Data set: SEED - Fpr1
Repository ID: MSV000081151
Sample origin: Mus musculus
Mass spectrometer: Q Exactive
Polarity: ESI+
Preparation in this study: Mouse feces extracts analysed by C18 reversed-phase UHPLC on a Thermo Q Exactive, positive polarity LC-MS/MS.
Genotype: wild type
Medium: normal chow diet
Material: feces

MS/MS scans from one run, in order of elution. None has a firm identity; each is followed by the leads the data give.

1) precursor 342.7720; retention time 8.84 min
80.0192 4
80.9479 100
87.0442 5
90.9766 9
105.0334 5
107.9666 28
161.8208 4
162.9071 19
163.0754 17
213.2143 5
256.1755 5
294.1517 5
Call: Likely inorganic or metal-containing ion.

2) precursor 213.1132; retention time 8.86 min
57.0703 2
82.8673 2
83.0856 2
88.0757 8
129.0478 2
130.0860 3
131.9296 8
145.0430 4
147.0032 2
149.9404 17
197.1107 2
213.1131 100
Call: Best ion formula, uncertain: C12H13N4+. This scan alone may not settle the call.

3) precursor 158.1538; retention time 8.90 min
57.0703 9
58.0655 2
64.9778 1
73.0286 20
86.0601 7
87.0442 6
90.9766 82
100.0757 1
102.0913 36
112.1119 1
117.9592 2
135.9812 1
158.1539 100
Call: Losses from the precursor: C4H8 to 102.0913. Peaks explained: 102.0913 C5H12NO+, 86.0601 C4H8NO+, 57.0703 C4H9+. Best ion formula, uncertain: C9H20NO+.

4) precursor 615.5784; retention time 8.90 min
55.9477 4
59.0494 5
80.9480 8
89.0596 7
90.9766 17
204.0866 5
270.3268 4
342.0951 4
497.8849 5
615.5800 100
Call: The ion is C38H76N2NaO2+. This ion alone may not settle the call.

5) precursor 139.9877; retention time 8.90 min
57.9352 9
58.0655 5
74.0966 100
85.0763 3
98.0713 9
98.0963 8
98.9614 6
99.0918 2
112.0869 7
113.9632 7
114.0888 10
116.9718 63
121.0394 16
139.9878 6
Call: No formula scored well. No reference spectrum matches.

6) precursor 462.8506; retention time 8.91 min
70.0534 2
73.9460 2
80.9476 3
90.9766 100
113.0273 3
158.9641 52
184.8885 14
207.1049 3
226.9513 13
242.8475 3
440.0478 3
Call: Reads as salt cluster ion (C4H8O10Cl2Na6K+).

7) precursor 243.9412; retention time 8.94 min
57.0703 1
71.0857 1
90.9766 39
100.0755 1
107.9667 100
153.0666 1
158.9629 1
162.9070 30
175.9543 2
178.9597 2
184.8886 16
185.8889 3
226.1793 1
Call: Likely inorganic or metal-containing ion.

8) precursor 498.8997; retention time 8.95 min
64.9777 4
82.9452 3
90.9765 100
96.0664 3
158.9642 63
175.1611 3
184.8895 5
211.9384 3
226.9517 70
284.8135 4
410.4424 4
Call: Reads as salt cluster ion (C7H3O10F6Na6+).

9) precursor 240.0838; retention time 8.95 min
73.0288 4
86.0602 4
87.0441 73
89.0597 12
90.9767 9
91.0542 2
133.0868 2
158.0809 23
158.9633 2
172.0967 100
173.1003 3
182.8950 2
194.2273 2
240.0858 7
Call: Best ion formula, uncertain: C9H15NNaO5+. This ion alone may not settle the call.

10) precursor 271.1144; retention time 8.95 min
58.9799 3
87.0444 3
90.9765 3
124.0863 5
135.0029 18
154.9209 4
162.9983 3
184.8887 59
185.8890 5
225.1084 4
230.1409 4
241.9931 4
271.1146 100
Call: By mass alone: 124.0863 C6H10N3+, 87.0444 C4H7O2+. No formula scored well. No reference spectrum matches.

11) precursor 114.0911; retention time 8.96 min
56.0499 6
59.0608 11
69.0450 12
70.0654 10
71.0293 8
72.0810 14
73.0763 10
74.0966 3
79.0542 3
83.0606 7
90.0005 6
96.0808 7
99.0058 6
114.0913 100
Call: Losses from the precursor: H2O to 96.0808, H2O + NH3 to 79.0542, C2H2O to 72.0810. Fragments: 96.0808 C6H10N+, 72.0810 C4H10N+, 70.0654 C4H8N+. Tentatively Caprolactam, OC1=NCCCCC1 (C6H11NO, [M+H]+).

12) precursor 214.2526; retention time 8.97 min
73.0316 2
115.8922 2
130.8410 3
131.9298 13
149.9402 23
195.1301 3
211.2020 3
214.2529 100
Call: The ion is C14H32N+.

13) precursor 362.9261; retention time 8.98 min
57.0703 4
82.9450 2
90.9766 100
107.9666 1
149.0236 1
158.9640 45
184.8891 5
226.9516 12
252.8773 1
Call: Reads as salt cluster ion (C5H5O10Na6+).

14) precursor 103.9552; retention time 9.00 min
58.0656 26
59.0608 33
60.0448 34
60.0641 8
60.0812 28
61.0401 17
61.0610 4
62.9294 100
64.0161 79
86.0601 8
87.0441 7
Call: No formula scored well. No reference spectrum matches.

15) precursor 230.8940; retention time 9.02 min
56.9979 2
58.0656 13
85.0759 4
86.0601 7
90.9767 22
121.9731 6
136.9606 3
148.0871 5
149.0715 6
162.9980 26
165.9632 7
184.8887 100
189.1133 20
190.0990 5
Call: Losses from the precursor: CH2O2 to 184.8887. No formula scored well. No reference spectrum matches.

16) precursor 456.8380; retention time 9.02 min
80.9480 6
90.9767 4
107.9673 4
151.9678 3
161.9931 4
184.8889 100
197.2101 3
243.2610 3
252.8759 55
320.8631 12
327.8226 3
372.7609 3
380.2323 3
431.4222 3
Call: Likely inorganic or metal-containing ion.

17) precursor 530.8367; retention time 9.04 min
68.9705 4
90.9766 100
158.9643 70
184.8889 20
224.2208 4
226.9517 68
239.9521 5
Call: Reads as salt cluster ion (C5H9O12Cl2Na7K+).

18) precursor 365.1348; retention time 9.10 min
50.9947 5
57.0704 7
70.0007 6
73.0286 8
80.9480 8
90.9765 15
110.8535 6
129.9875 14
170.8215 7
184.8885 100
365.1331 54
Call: By mass alone: 73.0286 C3H5O2+, 57.0704 C4H9+. No formula scored well. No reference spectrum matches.

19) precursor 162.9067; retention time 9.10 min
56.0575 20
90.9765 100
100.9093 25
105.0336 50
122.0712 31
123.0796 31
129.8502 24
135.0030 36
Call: Likely inorganic or metal-containing ion. This scan alone may not settle the call.

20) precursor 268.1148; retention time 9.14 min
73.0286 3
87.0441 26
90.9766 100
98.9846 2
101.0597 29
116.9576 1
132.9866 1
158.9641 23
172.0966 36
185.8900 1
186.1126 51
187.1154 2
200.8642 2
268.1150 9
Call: By mass alone: 101.0597 C5H9O2+, 87.0441 C4H7O2+. No formula scored well. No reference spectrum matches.

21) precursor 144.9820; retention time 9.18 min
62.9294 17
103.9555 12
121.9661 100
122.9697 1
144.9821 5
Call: Likely inorganic or metal-containing ion.

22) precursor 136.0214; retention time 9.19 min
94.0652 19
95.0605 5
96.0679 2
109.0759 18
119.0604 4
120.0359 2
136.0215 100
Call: Best ion formula, uncertain: C7H6NS+.

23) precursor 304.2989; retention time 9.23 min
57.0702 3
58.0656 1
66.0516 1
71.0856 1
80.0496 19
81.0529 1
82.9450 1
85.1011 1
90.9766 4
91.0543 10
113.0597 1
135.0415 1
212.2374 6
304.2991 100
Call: Assigned ions: 212.2374 C14H30N+, 91.0543 C7H7+, 80.0496 C5H6N+, 71.0856 C5H11+, 58.0656 C3H8N+, 57.0702 C4H9+. [M]+ of C21H38N; a weak lead is Benzododecinium, CCCCCCCCCCCC[N+](C)(C)Cc1ccccc1 or something close to it.
Structure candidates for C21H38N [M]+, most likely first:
  Benzododecinium, CCCCCCCCCCCC[N+](C)(C)Cc1ccccc1: 54%
  Cetylpyridinium, CCCCCCCCCCCCCCCC[n+]1ccccc1: 6%
  none of these: 40%

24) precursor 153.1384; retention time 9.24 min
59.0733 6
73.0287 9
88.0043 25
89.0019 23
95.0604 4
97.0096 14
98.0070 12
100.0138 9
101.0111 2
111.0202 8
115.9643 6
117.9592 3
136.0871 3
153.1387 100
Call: Best ion formula, uncertain: C9H17N2+. This ion alone may not settle the call.

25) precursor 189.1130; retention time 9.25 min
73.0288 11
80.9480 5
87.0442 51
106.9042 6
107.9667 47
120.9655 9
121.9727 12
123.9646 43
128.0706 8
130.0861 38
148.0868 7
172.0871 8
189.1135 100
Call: Losses from the precursor: NH3 to 172.0871. The ion is C10H13N4+. This ion alone may not settle the call. Some main peaks are unassigned, so the spectrum may be mixed.

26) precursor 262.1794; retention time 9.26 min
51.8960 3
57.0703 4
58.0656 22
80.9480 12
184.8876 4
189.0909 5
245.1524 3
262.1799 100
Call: Losses from the precursor: NH3 to 245.1524. The ion is C16H24NO2+. This scan alone may not settle the call.
Structure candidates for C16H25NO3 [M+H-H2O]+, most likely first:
  Axomadol, COc1cccc(C2(O)CC(O)CCC2CN(C)C)c1: 27%
  none of these: 73%

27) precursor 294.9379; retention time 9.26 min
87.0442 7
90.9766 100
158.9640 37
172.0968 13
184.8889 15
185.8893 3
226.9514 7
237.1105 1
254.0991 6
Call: Likely inorganic or metal-containing ion.

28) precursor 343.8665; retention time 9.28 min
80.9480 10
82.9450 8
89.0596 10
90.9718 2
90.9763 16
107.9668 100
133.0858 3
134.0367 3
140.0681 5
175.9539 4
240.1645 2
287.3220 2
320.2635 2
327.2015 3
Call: Likely inorganic or metal-containing ion.

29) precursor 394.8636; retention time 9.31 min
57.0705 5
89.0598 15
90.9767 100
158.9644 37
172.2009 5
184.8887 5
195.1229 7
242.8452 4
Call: Likely inorganic or metal-containing ion.
